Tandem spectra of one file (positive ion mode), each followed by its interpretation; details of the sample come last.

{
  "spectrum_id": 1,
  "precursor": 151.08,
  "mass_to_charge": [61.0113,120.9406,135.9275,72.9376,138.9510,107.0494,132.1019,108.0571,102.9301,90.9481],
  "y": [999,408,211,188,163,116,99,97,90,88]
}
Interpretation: Unknown. Eluted at 1.2 min.

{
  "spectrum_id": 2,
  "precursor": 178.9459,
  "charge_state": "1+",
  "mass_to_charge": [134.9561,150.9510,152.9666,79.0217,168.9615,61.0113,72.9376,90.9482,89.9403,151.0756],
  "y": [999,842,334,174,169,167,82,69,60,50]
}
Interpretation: Likely inorganic or metal-containing ion. (p = 0.80). Eluted at 1.2 min.

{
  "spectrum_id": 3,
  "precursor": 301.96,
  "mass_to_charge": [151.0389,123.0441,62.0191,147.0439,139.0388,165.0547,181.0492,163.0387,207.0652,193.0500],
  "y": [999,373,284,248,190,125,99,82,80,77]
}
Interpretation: Likely inorganic or metal-containing ion. A better scan would help confirm this. (p = 0.78). Eluted at 1.2 min.

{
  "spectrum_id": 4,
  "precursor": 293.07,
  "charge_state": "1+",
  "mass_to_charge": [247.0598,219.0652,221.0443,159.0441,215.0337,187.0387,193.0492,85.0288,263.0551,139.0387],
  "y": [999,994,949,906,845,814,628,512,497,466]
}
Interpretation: Likely metal adduct ion. (p = 0.71). Eluted at 1.2 min.

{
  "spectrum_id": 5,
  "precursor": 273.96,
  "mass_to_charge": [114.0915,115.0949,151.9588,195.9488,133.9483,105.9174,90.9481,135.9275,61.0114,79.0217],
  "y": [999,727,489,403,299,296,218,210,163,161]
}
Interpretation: Likely inorganic or metal-containing ion. (p = 0.80). Eluted at 1.2 min.

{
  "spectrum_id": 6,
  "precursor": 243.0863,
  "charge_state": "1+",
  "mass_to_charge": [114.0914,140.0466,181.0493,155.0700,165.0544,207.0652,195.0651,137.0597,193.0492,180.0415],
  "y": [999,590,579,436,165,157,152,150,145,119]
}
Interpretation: By mass alone: 155.0700 C8H11O3+. Eluted at 1.2 min.

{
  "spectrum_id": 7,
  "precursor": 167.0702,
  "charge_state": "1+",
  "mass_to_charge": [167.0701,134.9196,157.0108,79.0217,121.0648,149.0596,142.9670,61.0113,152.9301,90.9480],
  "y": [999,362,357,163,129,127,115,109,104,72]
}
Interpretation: By mass alone: 121.0648 C8H9O+. Eluted at 1.2 min.

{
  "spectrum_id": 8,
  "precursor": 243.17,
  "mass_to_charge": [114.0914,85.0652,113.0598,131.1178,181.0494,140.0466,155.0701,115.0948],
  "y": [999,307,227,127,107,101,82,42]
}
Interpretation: By mass alone: 155.0701 C8H11O3+, 131.1178 C6H15N2O+, 114.0914 C6H12NO+, 113.0598 C6H9O2+, 85.0652 C5H9O+. Eluted at 1.2 min.

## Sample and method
Organism or sample type: Euphorbiaceae
Instrument: Q-Exactive Plus
Preparation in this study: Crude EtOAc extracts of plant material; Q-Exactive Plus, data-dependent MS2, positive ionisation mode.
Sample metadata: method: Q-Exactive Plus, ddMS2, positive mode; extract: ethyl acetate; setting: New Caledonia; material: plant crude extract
Dataset: New Caledonian Euphorbiaceae part1
Repository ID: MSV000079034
